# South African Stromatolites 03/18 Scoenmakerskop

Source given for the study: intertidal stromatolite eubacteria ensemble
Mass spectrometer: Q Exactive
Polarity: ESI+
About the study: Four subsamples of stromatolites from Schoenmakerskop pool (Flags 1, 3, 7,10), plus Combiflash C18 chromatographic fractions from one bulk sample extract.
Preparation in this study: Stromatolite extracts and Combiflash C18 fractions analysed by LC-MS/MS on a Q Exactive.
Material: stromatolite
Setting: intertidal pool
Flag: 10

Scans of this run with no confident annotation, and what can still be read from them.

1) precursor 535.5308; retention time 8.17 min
top [60-100%]: 535.531 [precursor]. high [25-60%]: 294.316 [C20H40N+]	326.342 [C21H44NO+]	411.431 [C26H55N2O+]. mid [5-25%]: 154.159 [C10H20N+]	210.197 [C12H24N3+]	308.332 [C21H42N+]	343.368 [C21H47N2O+]	362.378 [C25H48N+]	382.380 [C23H48N3O+].
Assignment: Tentative composition C33H67N4O+. Estimated probability 0.56.

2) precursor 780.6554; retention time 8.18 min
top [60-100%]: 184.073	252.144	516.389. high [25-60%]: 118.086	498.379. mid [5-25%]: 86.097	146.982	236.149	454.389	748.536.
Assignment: Small ions: 118.086 C5H12NO2+, 86.097 C5H12N+.

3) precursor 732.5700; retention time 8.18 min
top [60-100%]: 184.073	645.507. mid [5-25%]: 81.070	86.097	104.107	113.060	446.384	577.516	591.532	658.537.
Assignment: Small ions: 113.060 C6H9O2+, 104.107 C5H14NO+, 86.097 C5H12N+, 81.070 C6H9+.

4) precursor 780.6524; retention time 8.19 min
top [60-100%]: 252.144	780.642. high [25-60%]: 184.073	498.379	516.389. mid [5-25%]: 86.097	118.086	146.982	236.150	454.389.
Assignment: Small ions: 118.086 C5H12NO2+, 86.097 C5H12N+.

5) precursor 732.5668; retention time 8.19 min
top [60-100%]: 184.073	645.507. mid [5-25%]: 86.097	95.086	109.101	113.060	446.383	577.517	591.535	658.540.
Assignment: Small ions: 113.060 C6H9O2+, 109.101 C8H13+, 95.086 C7H11+, 86.097 C5H12N+.

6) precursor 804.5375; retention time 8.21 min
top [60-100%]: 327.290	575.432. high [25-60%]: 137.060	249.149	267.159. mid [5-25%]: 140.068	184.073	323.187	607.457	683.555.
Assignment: No annotation.

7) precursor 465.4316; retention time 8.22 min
top [60-100%]: 81.070 [C6H9+]	95.086 [C7H11+]	109.101 [C8H13+]	123.117 [C9H15+]	137.133 [C10H17+]. high [25-60%]: 149.133 [C11H17+]	163.148 [C12H19+]	177.164 [C13H21+]	191.180 [C14H23+]	411.399 [C30H51+].
Assignment: Likely formula C30H56O3 ([M+H]+, ion C30H57O3+). Estimated probability 0.87.

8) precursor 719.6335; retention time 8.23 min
top [60-100%]: 719.631 [precursor]. high [25-60%]: 378.301 [C23H40NO3+]. mid [5-25%]: 81.070 [C6H9+]	95.086 [C7H11+]	116.071 [C5H10NO2+]	184.074 [C9H12O4+•]	350.269 [C21H36NO3+]	437.373 [C26H49N2O3+]. low [0-5%]: 109.101 [C8H13+]	632.488.
Assignment: Tentative composition C44H83N2O5+. Estimated probability 0.52.

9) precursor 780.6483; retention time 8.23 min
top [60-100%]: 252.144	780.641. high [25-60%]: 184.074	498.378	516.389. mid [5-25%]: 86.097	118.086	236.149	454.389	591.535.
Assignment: Small ions: 118.086 C5H12NO2+, 86.097 C5H12N+.

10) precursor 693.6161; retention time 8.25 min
top [60-100%]: 693.615 [precursor]. high [25-60%]: 352.285 [C21H38NO3+]. mid [5-25%]: 115.087 [C5H11N2O+]	116.071 [C5H10NO2+]	184.074 [C9H12O4+•]	379.332 [C23H43N2O2+]	411.358 [C24H47N2O3+]. low [0-5%]: 83.086 [C6H11+]	397.342 [C23H45N2O3+]	552.505.
Assignment: Likely formula C42H80N2O5 ([M+H]+, ion C42H81N2O5+). Likely class: Carboxylic acids and derivatives. Estimated probability 0.82.
Possible structures for C42H80N2O5 [M+H]+ (probability): CCCCCCCCC=CCCCCCCCC(=O)OC(CCCCCCCCCC)CCCCCCCC(=O)NC(CCCN)C(=O)O, p=0.06; CCCCCCCCCCCCCCCC(CC(=O)NC(CCCN)C(=O)O)OC(=O)CCCCCCCCCC1CC1CCCCCC, p=0.06; CCCCCCCCCC=CCCCCCCCC(=O)OC(CCCCCCCCC)CCCCCCCC(=O)NC(CCCN)C(=O)O, p=0.04; something else, p=0.84

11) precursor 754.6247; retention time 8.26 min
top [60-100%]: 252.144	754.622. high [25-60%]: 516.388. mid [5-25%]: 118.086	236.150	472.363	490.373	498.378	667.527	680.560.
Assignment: Small ions: 118.086 C5H12NO2+.

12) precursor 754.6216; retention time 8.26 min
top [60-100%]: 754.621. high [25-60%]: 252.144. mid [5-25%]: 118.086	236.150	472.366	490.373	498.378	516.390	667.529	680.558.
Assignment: Candidate ion formulas, none certain: C44H84NO8+ 0.68. If right, neutral C44H83NO8, [M+H]+. Assuming C44H84NO8+: fragment formulas: 516.390 C28H54NO7+, 498.378 C28H52NO6+, 490.373 C26H52NO7+, 472.366 C26H50NO6+, 252.144 C10H22NO6+, 236.150 C10H22NO5+, 118.086 C5H12NO2+.

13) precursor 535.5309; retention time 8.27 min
top [60-100%]: 535.531 [precursor]. high [25-60%]: 294.315 [C20H40N+]	326.342 [C21H44NO+]	411.431 [C26H55N2O+]. mid [5-25%]: 154.160 [C10H20N+]	210.197 [C12H24N3+]	295.299	308.332 [C21H42N+]	362.376	382.379 [C23H48N3O+].
Assignment: Tentative composition C33H67N4O+. Estimated probability 0.56.

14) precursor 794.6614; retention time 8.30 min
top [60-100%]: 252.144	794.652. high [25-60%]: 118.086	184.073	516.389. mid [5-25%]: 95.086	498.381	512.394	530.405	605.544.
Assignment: Small ions: 118.086 C5H12NO2+, 95.086 C7H11+.

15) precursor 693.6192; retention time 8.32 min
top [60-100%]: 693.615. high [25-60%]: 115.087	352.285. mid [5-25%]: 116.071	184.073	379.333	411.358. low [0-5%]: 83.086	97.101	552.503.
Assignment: Small ions: 116.071 C5H10NO2+, 115.087 C5H11N2O+, 97.101 C7H13+, 83.086 C6H11+.
